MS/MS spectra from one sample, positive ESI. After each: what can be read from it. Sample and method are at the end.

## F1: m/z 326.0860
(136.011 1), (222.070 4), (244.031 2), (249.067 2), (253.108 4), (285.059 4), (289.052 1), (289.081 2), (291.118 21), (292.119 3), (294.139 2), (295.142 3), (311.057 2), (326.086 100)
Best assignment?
[M+H]+ of C18H13ClFN3; best candidate, uncertain: Midazolam, Cc1ncc2n1-c1ccc(Cl)cc1C(c1ccccc1F)=NC2. Likely class: Benzodiazepines. Estimated probability 0.58. It comes off at 182 s.
Structure candidates for C18H13ClFN3 [M+H]+, most likely first: Midazolam, Cc1ncc2n1-c1ccc(Cl)cc1C(c1ccccc1F)=NC2: 0.58; other: 0.42

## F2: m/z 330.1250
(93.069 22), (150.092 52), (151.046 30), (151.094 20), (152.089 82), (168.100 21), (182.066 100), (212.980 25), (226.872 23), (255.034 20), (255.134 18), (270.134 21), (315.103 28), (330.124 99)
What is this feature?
Ion formula probably C17H20N3O2S+. It comes off at 175 s.

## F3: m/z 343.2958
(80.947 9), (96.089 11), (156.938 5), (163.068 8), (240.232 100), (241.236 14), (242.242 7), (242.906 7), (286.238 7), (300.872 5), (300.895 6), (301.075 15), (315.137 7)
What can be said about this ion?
Fragment formulas: 286.238 C16H32NO3+, 240.232 C15H30NO+. Ion formula probably C19H39N2O3+. Estimated probability 0.82. It comes off at 219 s.

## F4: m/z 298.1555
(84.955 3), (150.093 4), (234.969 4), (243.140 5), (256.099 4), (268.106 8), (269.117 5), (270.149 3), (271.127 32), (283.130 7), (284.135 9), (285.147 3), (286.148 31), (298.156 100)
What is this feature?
Ion formula probably C17H20N3O2+. This scan alone may not settle the call. It comes off at 163 s.

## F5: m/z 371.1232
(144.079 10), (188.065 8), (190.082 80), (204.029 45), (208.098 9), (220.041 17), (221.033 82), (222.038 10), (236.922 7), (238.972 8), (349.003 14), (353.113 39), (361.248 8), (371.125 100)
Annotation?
Neutral losses: H2O to 353.113. Formula: undetermined. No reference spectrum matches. It comes off at 167 s.

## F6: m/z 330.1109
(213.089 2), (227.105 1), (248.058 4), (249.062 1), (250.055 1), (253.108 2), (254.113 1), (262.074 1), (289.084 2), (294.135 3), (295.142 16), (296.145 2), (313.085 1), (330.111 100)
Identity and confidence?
Neutral losses: HCl to 294.135. Ion formula probably C16H17ClN5O+. Estimated probability 0.63. It comes off at 182 s.

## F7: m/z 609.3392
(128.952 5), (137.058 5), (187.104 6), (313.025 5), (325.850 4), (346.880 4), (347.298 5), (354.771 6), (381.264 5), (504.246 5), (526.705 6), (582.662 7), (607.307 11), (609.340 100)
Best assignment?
Ion formula probably C34H50NaO8+. Another ion of the same compound would help confirm this. It comes off at 294 s.

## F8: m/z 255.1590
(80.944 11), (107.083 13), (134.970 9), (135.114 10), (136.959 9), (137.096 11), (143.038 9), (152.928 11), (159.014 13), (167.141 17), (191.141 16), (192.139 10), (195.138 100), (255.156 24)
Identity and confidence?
Neutral losses: C2H4O2 to 195.138, CH2O2 + H2O to 191.141. C14H23O4+; most likely C14H22O4 as [M+H]+. No structure assigned. This scan alone may not settle the call. Estimated probability 0.85. It comes off at 219 s.

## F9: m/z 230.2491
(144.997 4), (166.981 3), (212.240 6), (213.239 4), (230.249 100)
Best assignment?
Ion formula probably C14H32NO+. This scan alone may not settle the call. It comes off at 222 s.

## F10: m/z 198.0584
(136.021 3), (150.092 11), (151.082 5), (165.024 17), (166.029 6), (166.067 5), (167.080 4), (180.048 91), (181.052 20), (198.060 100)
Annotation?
Neutral losses: H2O to 180.048. C9H12NO2S+; most likely C9H11NO2S as [M+H]+. No structure assigned. Estimated probability 0.83. It comes off at 166 s.

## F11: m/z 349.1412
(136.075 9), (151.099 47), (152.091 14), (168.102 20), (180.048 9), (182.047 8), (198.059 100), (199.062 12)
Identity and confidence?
Ion formula probably C20H22NaO4+. Another ion of the same compound would help confirm this. Some main peaks are unassigned, so the spectrum may be mixed. It comes off at 165 s.

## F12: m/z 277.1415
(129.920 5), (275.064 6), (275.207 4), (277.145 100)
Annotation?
Ion formula probably C16H21O4+. This scan alone may not settle the call. It comes off at 218 s.

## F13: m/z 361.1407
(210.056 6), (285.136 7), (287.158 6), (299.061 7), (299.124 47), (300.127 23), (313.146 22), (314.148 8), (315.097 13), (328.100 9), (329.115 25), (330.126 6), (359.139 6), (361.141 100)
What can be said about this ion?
Neutral losses: CH4O to 329.115, C2H6O to 315.097. Fragments: 329.115 C17H17N2O5+, 315.097 C16H15N2O5+, 210.056 C13H8NO2+. Ion formula probably C18H21N2O6+. It comes off at 179 s.

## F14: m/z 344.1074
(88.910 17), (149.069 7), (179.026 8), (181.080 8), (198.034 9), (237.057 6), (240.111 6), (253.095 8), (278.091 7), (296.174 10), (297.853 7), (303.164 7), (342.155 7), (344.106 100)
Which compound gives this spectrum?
Ion formula probably C17H18N3O3S+. This scan alone may not settle the call. It comes off at 159 s.

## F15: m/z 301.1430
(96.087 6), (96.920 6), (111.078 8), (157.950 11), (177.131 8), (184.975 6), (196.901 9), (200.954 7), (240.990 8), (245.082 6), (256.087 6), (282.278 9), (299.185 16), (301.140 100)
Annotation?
Neutral losses: C4H8 to 245.082. Ion formula probably C16H22NaO4+. This scan alone may not settle the call. It comes off at 282 s.

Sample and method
Species: Homo sapiens
MS platform: maXis
Study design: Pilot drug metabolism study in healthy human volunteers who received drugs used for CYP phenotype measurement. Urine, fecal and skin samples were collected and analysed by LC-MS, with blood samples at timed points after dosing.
Sample: run type: standard
Data set: DrugMetabolism
Accession: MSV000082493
